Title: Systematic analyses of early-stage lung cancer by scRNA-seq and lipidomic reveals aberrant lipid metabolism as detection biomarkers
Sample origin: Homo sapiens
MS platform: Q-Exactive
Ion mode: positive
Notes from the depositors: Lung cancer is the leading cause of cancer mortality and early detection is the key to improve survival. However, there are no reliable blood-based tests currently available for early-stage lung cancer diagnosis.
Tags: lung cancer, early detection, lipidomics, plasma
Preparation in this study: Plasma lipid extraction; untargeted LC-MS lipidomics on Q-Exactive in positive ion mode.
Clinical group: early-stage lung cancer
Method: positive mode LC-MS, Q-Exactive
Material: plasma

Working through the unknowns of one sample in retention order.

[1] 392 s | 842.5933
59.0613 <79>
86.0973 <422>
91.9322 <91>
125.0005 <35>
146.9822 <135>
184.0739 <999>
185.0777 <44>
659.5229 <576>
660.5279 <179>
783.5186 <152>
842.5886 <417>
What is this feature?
Low-mass fragments fit 86.0973 C5H12N+, 59.0613 C2H7N2+. No confident formula. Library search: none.

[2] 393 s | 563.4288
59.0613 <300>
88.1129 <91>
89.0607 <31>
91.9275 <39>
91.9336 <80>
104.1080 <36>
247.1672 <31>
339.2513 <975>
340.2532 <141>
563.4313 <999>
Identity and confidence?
Low-mass fragments fit 88.1129 C5H14N+, 59.0613 C2H7N2+. No confident formula. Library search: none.

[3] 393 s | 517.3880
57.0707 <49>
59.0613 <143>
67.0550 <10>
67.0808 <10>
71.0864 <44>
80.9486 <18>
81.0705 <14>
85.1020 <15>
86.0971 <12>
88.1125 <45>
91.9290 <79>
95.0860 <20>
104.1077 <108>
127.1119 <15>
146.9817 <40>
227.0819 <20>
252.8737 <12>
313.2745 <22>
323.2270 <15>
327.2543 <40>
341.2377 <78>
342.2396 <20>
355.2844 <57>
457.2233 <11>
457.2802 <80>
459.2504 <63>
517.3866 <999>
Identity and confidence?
Low-mass fragments fit 104.1077 C5H14NO+, 95.0860 C7H11+, 88.1125 C5H14N+, 86.0971 C5H12N+, 85.1020 C6H13+, 81.0705 C6H9+, 71.0864 C5H11+, 67.0550 C5H7+, 59.0613 C2H7N2+, 57.0707 C4H9+. Commonly read as 104.1077 (choline), though other structures fit. No confident formula. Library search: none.

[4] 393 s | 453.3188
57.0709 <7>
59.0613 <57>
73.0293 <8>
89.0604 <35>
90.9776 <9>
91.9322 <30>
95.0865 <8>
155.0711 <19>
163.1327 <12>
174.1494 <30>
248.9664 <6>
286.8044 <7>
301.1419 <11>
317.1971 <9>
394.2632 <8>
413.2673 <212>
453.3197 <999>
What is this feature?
Best ion formula, uncertain: C24H46NaO6+. A better scan would help confirm this.

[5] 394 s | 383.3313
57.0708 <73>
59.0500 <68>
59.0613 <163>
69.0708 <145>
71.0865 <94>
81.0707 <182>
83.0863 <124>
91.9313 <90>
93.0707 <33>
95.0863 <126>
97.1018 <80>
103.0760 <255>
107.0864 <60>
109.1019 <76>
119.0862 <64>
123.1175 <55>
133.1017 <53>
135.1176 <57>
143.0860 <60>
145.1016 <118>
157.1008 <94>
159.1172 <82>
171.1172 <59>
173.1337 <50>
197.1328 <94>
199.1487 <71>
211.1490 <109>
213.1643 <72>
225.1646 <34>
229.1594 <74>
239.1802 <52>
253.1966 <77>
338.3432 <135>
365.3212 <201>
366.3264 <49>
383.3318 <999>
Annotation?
Composition C27H43O+; not identified further. Confidence 0.99.
Peak assignments: 383.3318: C27H43O+ (precursor); 365.3212: C27H41+ (H2O lost); 253.1966: C19H25+ (C8H18O lost); 239.1802: C18H23+ (C9H20O lost); 229.1594: C16H21O+ (C11H22 lost); 225.1646: C17H21+ (C10H22O lost); 213.1643: C16H21+ (C11H22O lost); 211.1490: C16H19+ (C11H24O lost); 199.1487: C15H19+ (C12H24O lost); 197.1328: C15H17+ (C12H26O lost); 173.1337: C13H17+; 171.1172: C13H15+; 159.1172: C12H15+; 145.1016: C11H13+; 143.0860: C11H11+; 135.1176: C10H15+; 133.1017: C10H13+; 123.1175: C9H15+; 119.0862: C9H11+; 109.1019: C8H13+; 107.0864: C8H11+; 97.1018: C7H13+; 95.0863: C7H11+; 93.0707: C7H9+; 83.0863: C6H11+; 81.0707: C6H9+; 71.0865: C5H11+; 69.0708: C5H9+; 59.0500: C3H7O+; 57.0708: C4H9+

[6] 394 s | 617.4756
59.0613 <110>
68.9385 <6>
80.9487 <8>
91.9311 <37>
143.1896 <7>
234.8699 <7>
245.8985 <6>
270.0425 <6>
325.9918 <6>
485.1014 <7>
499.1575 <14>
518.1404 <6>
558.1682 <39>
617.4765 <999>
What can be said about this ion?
Best ion formula, uncertain: C36H66NaO6+. A better scan would help confirm this.

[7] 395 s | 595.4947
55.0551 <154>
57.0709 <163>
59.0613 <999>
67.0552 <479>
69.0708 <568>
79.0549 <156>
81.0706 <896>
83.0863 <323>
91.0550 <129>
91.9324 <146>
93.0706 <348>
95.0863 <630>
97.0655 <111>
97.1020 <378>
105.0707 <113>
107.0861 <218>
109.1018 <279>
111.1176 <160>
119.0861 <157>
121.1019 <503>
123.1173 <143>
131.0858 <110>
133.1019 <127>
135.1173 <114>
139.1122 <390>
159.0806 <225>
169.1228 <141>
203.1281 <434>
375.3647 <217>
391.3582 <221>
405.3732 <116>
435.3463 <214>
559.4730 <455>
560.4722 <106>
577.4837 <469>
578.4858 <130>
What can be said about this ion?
Best ion formula, uncertain: C36H67O6+. Confidence 0.88.
Peak assignments: 577.4837: C36H65O5+ (H2O lost); 559.4730: C36H63O4+ (2 H2O lost); 435.3463: C27H47O4+ (C9H20O2 lost); 405.3732: C27H49O2+ (C9H18O4 lost); 391.3582: C26H47O2+; 375.3647: C26H47O+; 203.1281: C10H19O4+; 169.1228: C10H17O2+; 159.0806: C11H11O+; 139.1122: C9H15O+; 135.1173: C10H15+; 133.1019: C10H13+; 131.0858: C10H11+; 123.1173: C9H15+; 121.1019: C9H13+; 119.0861: C9H11+; 111.1176: C8H15+; 109.1018: C8H13+; 107.0861: C8H11+; 105.0707: C8H9+; 97.1020: C7H13+; 97.0655: C6H9O+; 95.0863: C7H11+; 93.0706: C7H9+; 91.0550: C7H7+; 83.0863: C6H11+; 81.0706: C6H9+; 79.0549: C6H7+; 69.0708: C5H9+; 67.0552: C5H7+; 57.0709: C4H9+; 55.0551: C4H7+

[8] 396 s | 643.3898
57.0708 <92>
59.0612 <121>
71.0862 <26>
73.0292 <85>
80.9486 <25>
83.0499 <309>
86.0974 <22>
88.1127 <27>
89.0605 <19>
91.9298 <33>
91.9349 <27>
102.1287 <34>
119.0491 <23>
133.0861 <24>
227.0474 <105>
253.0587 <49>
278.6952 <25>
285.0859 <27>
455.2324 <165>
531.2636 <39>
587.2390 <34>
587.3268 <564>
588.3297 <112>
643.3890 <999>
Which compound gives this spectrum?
Low-mass fragments fit 102.1287 C6H16N+, 73.0292 C3H5O2+, 59.0612 C2H7N2+, 57.0708 C4H9+. No confident formula. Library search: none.

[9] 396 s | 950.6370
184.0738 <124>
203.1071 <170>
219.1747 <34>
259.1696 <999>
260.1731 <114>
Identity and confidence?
Best ion formula, uncertain: C56H88NO11+. Confidence 0.51.
Peak assignments: 259.1696: C17H23O2+; 203.1071: C13H15O2+

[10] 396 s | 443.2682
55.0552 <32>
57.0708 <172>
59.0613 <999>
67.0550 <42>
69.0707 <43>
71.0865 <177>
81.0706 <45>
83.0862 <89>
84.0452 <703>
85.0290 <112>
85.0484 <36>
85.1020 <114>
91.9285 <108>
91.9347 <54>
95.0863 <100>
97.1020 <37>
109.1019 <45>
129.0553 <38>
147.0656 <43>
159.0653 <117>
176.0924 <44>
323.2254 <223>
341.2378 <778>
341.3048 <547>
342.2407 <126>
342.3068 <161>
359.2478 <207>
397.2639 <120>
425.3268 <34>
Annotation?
Losses from the precursor: CH2O2 to 397.2639. Low-mass fragments fit 95.0863 C7H11+, 85.1020 C6H13+, 85.0290 C4H5O2+, 84.0452 C4H6NO+, 83.0862 C6H11+, 71.0865 C5H11+, 59.0613 C2H7N2+, 57.0708 C4H9+. Commonly read as 84.0452 (glutamate or glutamine fragment), though other structures fit. Ranked ion formulas (unconfirmed): C21H39N4O4S+ (score 0.18, explains 89%). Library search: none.

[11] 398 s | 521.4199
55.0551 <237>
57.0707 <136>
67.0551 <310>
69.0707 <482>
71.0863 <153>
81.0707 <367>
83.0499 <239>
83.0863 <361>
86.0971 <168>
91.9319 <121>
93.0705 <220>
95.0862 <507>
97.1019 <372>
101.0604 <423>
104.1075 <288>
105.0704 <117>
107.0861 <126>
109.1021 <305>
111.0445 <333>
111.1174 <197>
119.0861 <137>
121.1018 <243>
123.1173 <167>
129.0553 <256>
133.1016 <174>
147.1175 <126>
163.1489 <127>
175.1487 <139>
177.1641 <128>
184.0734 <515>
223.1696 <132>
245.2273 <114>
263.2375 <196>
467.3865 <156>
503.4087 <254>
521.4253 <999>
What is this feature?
Low-mass fragments fit 163.1489 C12H19+, 147.1175 C11H15+, 133.1016 C10H13+, 123.1173 C9H15+, 121.1018 C9H13+, 119.0861 C9H11+, 111.1174 C8H15+, 109.1021 C8H13+, 107.0861 C8H11+, 105.0704 C8H9+, 104.1075 C5H14NO+, 97.1019 C7H13+, 95.0862 C7H11+, 93.0705 C7H9+, 86.0971 C5H12N+, 83.0863 C6H11+, 81.0707 C6H9+, 71.0863 C5H11+, 69.0707 C5H9+, 67.0551 C5H7+, 57.0707 C4H9+, 55.0551 C4H7+. Commonly read as 104.1075 (choline), though other structures fit. No confident formula. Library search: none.

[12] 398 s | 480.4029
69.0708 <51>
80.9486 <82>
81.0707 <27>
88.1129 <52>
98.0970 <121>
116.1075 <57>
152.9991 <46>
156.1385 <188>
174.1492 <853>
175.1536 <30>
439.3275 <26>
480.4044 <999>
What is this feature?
Best ion formula, uncertain: C27H55NNaO4+. Confidence 0.75.
Peak assignments: 480.4044: C27H55NNaO4+ (precursor); 174.1492: C9H20NO2+; 156.1385: C9H18NO+; 116.1075: C6H14NO+; 98.0970: C6H12N+; 88.1129: C5H14N+; 69.0708: C5H9+

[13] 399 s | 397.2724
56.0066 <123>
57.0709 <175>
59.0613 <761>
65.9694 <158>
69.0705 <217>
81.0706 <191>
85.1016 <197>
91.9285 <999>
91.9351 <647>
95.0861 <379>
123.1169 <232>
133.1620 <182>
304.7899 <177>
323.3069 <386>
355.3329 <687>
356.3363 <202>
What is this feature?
Composition C21H42KO4+; not identified further. This ion alone may not settle the call. Some main peaks are unassigned, so the spectrum may be mixed.

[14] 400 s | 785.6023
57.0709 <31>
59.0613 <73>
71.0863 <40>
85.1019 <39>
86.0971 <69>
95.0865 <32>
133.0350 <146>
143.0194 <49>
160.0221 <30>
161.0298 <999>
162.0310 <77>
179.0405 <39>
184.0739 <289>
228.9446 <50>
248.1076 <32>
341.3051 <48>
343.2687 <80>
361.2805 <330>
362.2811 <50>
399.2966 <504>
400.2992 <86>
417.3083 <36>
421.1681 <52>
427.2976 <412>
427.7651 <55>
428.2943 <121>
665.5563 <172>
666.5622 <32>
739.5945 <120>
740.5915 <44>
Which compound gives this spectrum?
Low-mass fragments fit 86.0971 C5H12N+, 59.0613 C2H7N2+. No confident formula. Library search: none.

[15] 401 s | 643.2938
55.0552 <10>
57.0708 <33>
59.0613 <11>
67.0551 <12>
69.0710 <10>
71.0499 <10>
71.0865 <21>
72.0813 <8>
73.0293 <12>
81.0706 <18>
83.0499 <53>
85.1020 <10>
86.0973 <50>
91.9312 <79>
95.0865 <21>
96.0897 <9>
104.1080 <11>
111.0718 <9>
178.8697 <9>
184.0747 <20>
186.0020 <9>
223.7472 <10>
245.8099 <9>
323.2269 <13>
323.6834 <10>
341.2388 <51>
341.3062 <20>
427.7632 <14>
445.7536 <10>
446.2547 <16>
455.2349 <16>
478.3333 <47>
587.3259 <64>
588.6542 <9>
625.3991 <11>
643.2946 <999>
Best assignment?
Low-mass fragments fit 104.1080 C5H14NO+, 95.0865 C7H11+, 86.0973 C5H12N+, 85.1020 C6H13+, 81.0706 C6H9+, 73.0293 C3H5O2+, 72.0813 C4H10N+, 71.0865 C5H11+, 69.0710 C5H9+, 67.0551 C5H7+, 59.0613 C2H7N2+, 57.0708 C4H9+, 55.0552 C4H7+. No confident formula. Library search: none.

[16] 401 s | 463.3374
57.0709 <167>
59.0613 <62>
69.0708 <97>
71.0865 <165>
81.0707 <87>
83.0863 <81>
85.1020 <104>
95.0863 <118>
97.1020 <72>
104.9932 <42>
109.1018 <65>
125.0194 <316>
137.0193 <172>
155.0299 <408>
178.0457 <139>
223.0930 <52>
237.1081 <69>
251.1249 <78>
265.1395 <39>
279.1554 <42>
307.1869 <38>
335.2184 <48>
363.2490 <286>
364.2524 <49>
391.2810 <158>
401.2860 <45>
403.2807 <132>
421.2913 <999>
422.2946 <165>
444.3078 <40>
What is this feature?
Losses from the precursor: C3H6 to 421.2913. Low-mass fragments fit 109.1018 C8H13+, 97.1020 C7H13+, 95.0863 C7H11+, 85.1020 C6H13+, 83.0863 C6H11+, 81.0707 C6H9+, 71.0865 C5H11+, 69.0708 C5H9+, 59.0613 C2H7N2+, 57.0709 C4H9+. No confident formula. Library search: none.
